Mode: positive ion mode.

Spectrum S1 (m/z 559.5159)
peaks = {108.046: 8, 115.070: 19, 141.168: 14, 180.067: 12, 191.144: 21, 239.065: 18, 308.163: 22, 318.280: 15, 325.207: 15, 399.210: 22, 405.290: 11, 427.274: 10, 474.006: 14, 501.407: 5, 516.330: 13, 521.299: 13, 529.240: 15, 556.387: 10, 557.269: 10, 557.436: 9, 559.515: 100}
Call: Best ion formula, uncertain: C34H68N2NaO2+. This ion alone may not settle the call. Retention 8.2 min.

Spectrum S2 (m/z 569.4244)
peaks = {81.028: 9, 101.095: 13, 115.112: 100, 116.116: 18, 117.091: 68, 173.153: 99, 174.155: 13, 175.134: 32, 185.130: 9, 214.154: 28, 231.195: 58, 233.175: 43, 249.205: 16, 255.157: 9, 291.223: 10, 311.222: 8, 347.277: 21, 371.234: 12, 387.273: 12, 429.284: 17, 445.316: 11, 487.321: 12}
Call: Fragment formulas: 173.153 C10H21O2+, 117.091 C6H13O2+, 115.112 C7H15O+. Best ion formula, uncertain: C29H61O10+. Estimated probability 0.59. Retention 8.7 min.

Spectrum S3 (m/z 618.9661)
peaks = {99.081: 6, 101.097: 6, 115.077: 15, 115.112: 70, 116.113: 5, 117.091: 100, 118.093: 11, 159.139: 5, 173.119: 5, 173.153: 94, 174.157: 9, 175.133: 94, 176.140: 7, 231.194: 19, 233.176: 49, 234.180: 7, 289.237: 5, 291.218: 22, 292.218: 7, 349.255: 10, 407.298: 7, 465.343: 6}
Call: Small ions: 101.097 C6H13O+, 99.081 C6H11O+. Formula: undetermined. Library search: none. Retention 9.0 min.

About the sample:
Organism or sample type: Homo sapiens
Instrument: maXis
Preparation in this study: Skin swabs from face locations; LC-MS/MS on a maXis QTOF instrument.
Treatment: Colgate facial cleanser
Time: day 14, 0 hours after use
Material: facial skin swab
Project: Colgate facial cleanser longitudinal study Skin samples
Keywords: Facial cleanser, skin, temporal
